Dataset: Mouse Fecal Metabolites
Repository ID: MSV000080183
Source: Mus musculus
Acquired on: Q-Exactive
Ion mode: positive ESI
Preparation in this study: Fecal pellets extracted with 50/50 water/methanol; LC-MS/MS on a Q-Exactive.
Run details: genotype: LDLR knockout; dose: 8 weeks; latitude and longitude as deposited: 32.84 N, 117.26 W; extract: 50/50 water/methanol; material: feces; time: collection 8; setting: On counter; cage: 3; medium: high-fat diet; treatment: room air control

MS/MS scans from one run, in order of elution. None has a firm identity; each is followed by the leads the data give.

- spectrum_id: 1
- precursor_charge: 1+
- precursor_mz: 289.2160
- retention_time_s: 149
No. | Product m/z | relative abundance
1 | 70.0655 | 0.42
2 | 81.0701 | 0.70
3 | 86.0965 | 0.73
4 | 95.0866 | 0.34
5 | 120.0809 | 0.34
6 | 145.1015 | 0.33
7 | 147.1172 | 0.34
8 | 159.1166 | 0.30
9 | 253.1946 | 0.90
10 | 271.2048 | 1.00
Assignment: Mass differences fit H2O to 271.2048, 2 H2O to 253.1946. Low-mass fragments fit 86.0965 C5H12N+, 81.0701 C6H9+, 70.0655 C4H8N+. Possible markers: 86.0965 (leucine or isoleucine immonium), 70.0655 (proline immonium).

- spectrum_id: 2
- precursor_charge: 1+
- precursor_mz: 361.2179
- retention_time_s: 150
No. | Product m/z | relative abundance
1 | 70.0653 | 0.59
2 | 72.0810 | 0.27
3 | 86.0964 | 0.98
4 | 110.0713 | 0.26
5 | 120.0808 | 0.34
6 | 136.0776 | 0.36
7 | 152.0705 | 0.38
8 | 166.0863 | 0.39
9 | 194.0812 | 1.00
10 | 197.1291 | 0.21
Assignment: Low-mass fragments fit 120.0808 C8H10N+, 86.0964 C5H12N+, 70.0653 C4H8N+. Possible markers: 120.0808 (phenylalanine immonium), 86.0964 (leucine or isoleucine immonium), 70.0653 (proline immonium).

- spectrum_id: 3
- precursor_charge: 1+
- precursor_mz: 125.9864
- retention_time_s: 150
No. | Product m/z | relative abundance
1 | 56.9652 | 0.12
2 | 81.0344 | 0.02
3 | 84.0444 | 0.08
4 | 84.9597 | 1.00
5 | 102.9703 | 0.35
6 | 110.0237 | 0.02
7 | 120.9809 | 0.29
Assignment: Likely calcium adduct ion: CaC3H4NO2+. Estimated probability 0.65.

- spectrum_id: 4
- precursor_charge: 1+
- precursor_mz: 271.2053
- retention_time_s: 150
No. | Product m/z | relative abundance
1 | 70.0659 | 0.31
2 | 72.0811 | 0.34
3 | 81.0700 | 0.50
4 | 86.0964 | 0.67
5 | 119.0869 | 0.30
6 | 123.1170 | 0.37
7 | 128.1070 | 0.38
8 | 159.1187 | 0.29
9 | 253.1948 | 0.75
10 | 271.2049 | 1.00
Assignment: Mass differences fit H2O to 253.1948. Low-mass fragments fit 123.1170 C9H15+, 81.0700 C6H9+, 70.0659 C4H8N+. Possible markers: 70.0659 (proline immonium).

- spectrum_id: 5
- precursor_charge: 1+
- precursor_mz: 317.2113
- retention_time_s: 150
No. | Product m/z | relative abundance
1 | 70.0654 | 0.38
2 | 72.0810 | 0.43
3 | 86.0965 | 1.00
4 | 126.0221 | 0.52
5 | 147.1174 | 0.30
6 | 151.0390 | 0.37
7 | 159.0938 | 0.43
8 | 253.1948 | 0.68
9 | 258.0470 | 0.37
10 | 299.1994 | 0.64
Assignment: Mass differences fit CH2O2 + H2O to 253.1948. Low-mass fragments fit 86.0965 C5H12N+, 72.0810 C4H10N+, 70.0654 C4H8N+. Possible markers: 86.0965 (leucine or isoleucine immonium), 70.0654 (proline immonium).

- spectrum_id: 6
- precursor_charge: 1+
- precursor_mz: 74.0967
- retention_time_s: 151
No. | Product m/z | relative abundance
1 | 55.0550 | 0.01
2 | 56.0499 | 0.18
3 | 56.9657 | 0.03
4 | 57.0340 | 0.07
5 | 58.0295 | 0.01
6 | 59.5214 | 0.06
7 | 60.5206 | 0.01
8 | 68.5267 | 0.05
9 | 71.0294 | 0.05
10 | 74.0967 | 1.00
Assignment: Best ion formula, uncertain: C4H12N+. A better scan would help confirm this.

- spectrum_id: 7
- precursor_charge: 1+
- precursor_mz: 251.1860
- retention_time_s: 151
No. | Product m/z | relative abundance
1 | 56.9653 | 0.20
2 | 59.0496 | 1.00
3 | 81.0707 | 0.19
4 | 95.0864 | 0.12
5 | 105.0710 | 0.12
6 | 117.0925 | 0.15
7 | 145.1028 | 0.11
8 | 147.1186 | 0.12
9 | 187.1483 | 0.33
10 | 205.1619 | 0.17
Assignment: Best ion formula, uncertain: C12H27O5+. Class: Organooxygen compounds. Estimated probability 0.58.
Ranked candidates for C12H26O5 [M+H]+: Tetrapropylene glycol, CC(O)COC(C)COC(C)COC(C)CO: 46%; other: 54%

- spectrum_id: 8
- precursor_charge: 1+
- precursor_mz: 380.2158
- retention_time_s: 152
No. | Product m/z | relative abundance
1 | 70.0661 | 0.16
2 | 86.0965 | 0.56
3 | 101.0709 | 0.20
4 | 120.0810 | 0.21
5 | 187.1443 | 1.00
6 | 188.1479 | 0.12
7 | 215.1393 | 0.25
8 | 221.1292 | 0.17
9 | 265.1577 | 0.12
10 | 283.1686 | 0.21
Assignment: Assigned ions: 215.1393 C10H19N2O3+, 187.1443 C9H19N2O2+, 120.0810 C8H10N+, 86.0965 C5H12N+. C19H30N3O5+; most likely C19H29N3O5 as [M+H]+. No structure assigned. Class: Polypeptides. Estimated probability 0.95.
Ranked candidates for C19H29N3O5 [M+H]+: Thr-Ile-Phe, CCC(C)C(NC(=O)C(N)C(C)O)C(=O)NC(Cc1ccccc1)C(=O)O: 10%; Thr-Leu-Phe, CC(C)CC(NC(=O)C(N)C(C)O)C(=O)NC(Cc1ccccc1)C(=O)O: 6%; other: 84%

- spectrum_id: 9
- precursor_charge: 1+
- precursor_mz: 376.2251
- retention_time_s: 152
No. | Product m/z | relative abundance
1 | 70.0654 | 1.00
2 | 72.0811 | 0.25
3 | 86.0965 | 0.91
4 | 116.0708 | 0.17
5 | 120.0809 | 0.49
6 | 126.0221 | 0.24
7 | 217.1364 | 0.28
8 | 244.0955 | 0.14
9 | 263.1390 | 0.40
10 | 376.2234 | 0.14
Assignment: C20H30N3O4+; most likely C20H29N3O4 as [M+H]+. No structure assigned. Estimated probability 0.74.

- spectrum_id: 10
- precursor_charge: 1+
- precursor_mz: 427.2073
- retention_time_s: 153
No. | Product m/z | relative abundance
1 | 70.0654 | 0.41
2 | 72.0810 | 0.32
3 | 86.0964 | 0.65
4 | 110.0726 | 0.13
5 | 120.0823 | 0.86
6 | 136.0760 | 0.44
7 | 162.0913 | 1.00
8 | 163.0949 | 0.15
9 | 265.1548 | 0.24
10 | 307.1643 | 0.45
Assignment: Mass differences fit C6H10O5 to 265.1548. Best ion formula, uncertain: C20H31N2O8+. Estimated probability 0.51.

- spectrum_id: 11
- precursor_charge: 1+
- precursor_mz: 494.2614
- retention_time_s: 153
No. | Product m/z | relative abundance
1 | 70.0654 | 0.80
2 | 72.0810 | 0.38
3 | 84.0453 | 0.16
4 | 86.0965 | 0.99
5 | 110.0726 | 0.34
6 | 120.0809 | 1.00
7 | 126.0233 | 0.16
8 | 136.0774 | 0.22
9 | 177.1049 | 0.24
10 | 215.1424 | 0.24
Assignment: Best ion formula, uncertain: C23H36N5O7+. Estimated probability 0.69.

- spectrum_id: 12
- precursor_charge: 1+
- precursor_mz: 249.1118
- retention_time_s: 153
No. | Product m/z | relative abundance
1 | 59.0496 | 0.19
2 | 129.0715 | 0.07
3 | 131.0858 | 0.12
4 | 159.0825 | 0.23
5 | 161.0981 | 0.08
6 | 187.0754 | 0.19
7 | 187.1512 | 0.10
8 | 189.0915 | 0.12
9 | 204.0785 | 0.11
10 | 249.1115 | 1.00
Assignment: Mass differences fit C2H4O2 to 189.0915. Low-mass fragments fit 131.0858 C10H11+, 59.0496 C3H7O+.

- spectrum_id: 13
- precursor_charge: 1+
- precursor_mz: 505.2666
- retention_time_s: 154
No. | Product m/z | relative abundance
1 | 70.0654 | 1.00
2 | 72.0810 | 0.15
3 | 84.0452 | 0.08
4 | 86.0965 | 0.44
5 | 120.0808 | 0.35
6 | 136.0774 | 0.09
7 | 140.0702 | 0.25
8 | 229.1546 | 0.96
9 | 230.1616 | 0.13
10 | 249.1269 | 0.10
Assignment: Fragment formulas: 229.1546 C11H21N2O3+, 120.0808 C8H10N+, 86.0965 C5H12N+, 70.0654 C4H8N+. Best ion formula, uncertain: C25H37N4O7+. Estimated probability 0.81.

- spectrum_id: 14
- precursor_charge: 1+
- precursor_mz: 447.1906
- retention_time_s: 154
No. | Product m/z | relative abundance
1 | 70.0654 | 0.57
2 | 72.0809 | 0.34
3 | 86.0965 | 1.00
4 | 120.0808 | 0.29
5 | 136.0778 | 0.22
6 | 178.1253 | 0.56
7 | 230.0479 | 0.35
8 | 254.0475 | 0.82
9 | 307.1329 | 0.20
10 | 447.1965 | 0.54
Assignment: Low-mass fragments fit 86.0965 C5H12N+, 72.0809 C4H10N+, 70.0654 C4H8N+. Possible markers: 86.0965 (leucine or isoleucine immonium), 70.0654 (proline immonium).

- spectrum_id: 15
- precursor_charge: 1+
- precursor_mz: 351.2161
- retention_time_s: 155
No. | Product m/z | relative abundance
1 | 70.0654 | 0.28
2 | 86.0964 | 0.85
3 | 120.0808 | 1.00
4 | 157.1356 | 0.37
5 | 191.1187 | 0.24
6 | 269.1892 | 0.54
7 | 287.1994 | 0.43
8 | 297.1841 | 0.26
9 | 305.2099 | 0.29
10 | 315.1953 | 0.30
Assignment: Mass differences fit 2 H2O to 315.1953, CH2O2 to 305.2099, 3 H2O to 297.1841, CH2O2 + H2O to 287.1994. Low-mass fragments fit 120.0808 C8H10N+, 86.0964 C5H12N+, 70.0654 C4H8N+. Possible markers: 120.0808 (phenylalanine immonium), 86.0964 (leucine or isoleucine immonium), 70.0654 (proline immonium).

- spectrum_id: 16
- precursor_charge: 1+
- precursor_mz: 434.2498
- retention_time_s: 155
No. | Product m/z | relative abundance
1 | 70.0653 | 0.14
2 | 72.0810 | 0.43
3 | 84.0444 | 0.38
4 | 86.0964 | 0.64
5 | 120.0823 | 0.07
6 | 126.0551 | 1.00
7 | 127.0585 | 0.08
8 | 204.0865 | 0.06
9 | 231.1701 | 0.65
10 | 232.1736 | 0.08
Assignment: Mass differences fit C8H13NO5 to 231.1701. Peaks explained: 231.1701 C11H23N2O3+, 126.0551 C6H8NO2+, 86.0964 C5H12N+, 72.0810 C4H10N+. C19H36N3O8+; most likely C19H35N3O8 as [M+H]+. No structure assigned. Estimated probability 0.88.

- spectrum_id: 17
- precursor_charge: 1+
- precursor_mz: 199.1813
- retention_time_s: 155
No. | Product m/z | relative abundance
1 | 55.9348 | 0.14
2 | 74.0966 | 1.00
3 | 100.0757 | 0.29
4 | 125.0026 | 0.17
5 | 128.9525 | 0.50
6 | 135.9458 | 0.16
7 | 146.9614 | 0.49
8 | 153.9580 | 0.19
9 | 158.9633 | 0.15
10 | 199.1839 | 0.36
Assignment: Best ion formula, uncertain: C11H23N2O+. A better scan would help confirm this. Much of the strong signal is not assigned to this ion.

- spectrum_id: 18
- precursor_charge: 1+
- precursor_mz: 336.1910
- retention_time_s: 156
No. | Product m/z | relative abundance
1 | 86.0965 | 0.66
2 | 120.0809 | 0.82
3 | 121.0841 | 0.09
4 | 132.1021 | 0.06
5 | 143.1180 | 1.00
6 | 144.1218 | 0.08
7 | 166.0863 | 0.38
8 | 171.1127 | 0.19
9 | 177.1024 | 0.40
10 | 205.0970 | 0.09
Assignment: Tentatively Gly-Leu-Phe, CC(C)CC(NC(=O)CN)C(=O)NC(Cc1ccccc1)C(=O)O or a related isomer (C17H25N3O4, [M+H]+). Class: Carboxylic acids and derivatives. Estimated probability 0.52.
Ranked candidates for C17H25N3O4 [M+H]+: Gly-Leu-Phe, CC(C)CC(NC(=O)CN)C(=O)NC(Cc1ccccc1)C(=O)O: 29%; Gly-Phe-Leu, CC(C)CC(NC(=O)C(Cc1ccccc1)NC(=O)CN)C(=O)O: 5%; Gly-Phe-Ile, CCC(C)C(NC(=O)C(Cc1ccccc1)NC(=O)CN)C(=O)O: 5%; Gly-Ile-Phe, CCC(C)C(NC(=O)CN)C(=O)NC(Cc1ccccc1)C(=O)O: 5%; other: 56%

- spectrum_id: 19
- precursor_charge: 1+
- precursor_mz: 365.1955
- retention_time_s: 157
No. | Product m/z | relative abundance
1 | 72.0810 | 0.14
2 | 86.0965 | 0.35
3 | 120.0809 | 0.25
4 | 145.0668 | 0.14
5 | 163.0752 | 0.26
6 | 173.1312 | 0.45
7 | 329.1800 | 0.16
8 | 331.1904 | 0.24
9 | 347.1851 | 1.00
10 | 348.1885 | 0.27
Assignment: Mass differences fit H2O to 347.1851. Low-mass fragments fit 120.0809 C8H10N+, 86.0965 C5H12N+, 72.0810 C4H10N+. Possible markers: 120.0809 (phenylalanine immonium), 86.0965 (leucine or isoleucine immonium). Candidate ion formulas, none certain: C21H25N4O2+ (81% of fragment height).

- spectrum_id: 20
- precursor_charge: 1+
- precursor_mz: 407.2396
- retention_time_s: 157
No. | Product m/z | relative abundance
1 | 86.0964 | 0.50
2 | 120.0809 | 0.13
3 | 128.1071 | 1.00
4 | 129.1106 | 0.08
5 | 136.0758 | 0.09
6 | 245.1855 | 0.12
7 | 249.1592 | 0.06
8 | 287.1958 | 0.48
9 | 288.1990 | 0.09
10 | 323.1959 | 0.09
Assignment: Mass differences fit C6H10O5 to 245.1855. Low-mass fragments fit 120.0809 C8H10N+, 86.0964 C5H12N+. Possible markers: 86.0964 (leucine or isoleucine immonium). Candidate ion formulas, none certain: C18H35N2O8+ (84% of fragment height).

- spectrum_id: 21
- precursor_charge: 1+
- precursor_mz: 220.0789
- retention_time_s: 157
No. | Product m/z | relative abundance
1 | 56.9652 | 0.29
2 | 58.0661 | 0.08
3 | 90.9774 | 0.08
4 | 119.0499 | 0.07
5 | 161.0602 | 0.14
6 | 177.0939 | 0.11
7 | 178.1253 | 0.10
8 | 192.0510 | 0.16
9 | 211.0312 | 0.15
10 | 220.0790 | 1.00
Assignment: Low-mass fragments fit 58.0661 C3H8N+.

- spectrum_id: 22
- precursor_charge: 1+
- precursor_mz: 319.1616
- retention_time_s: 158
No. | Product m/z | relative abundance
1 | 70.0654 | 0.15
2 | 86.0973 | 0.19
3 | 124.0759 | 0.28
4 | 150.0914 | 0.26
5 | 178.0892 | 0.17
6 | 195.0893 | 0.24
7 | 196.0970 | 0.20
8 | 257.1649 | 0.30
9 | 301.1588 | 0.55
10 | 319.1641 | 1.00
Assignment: Best ion formula, uncertain: C15H24N2NaO4+. This ion alone may not settle the call.

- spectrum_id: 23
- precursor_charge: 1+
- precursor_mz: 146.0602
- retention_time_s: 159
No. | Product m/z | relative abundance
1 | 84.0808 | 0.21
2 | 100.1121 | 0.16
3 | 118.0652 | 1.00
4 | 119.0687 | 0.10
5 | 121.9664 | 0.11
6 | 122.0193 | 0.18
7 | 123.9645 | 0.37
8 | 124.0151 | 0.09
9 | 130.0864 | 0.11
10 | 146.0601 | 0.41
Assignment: Mass differences fit CO to 118.0652. Composition C9H8NO+; not identified further.

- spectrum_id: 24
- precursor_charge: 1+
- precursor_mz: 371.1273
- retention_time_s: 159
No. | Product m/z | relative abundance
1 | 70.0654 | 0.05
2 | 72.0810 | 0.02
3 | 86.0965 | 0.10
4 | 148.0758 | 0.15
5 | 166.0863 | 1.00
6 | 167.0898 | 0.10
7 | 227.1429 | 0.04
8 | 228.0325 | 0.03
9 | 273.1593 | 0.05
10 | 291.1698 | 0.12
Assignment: Mass differences fit SO3 to 291.1698. Low-mass fragments fit 86.0965 C5H12N+. Candidate ion formulas, none certain: C16H23N2O6S+ (84% of fragment height).

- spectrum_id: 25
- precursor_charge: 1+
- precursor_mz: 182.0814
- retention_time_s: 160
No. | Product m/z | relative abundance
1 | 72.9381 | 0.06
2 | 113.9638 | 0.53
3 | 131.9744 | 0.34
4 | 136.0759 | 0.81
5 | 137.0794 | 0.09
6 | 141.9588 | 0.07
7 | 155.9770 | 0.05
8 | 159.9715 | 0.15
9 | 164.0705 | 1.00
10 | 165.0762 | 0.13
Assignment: Mass differences fit H2O to 164.0705, CH2O2 to 136.0759. C9H12NO3+; most likely C9H11NO3 as [M+H]+. No structure assigned. Estimated probability 0.90.

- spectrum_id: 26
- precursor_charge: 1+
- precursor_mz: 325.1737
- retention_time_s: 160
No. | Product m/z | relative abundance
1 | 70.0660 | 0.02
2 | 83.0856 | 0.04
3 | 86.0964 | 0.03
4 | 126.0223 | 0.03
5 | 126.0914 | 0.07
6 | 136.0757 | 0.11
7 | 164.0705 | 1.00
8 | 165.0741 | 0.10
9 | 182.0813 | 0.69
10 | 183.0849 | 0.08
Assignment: Best ion formula, uncertain: C16H25N2O5+. This spectrum alone may not be enough to confirm it. Estimated probability 0.57.

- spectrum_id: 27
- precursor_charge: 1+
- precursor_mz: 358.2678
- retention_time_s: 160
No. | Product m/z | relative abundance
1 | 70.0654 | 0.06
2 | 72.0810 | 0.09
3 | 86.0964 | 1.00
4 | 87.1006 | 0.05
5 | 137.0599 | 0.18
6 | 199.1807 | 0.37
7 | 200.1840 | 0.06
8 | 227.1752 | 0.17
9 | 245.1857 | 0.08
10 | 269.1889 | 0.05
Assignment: Assigned ions: 245.1857 C12H25N2O3+, 227.1752 C12H23N2O2+, 199.1807 C11H23N2O+, 137.0599 C8H9O2+, 86.0964 C5H12N+, 72.0810 C4H10N+. C18H36N3O4+; most likely C18H35N3O4 as [M+H]+. No structure assigned. Estimated probability 0.96.
Ranked candidates for C18H35N3O4 [M+H]+: Leu-leu-leu, CC(C)CC(N)C(=O)NC(CC(C)C)C(=O)NC(CC(C)C)C(=O)O: 15%; Ile-Ile-Ile, CCC(C)C(N)C(=O)NC(C(=O)NC(C(=O)O)C(C)CC)C(C)CC: 4%; other: 81%

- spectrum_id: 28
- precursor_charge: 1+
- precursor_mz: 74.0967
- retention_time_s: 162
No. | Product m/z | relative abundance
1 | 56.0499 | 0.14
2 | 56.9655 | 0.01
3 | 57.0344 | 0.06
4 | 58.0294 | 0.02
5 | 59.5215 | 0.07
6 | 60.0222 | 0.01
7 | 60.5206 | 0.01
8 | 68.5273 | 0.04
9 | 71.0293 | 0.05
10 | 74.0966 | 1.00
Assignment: Best ion formula, uncertain: C4H12N+. A better scan would help confirm this.

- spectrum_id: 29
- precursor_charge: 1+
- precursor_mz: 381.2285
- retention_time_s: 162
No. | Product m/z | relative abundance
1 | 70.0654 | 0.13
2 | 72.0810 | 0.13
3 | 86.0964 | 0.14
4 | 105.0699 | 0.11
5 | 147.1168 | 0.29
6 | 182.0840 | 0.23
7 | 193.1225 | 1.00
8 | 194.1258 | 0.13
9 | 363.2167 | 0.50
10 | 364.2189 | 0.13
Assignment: Mass differences fit H2O to 363.2167. Low-mass fragments fit 147.1168 C11H15+, 86.0964 C5H12N+, 72.0810 C4H10N+.

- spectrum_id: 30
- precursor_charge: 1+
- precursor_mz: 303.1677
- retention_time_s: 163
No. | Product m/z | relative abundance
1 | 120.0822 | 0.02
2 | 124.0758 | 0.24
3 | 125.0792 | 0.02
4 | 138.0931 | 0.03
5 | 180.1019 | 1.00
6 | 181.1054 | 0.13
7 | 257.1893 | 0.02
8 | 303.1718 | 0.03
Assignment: Peaks explained: 180.1019 C10H14NO2+, 124.0758 C7H10NO+. Best ion formula, uncertain: C17H23N2O3+. Estimated probability 0.53.
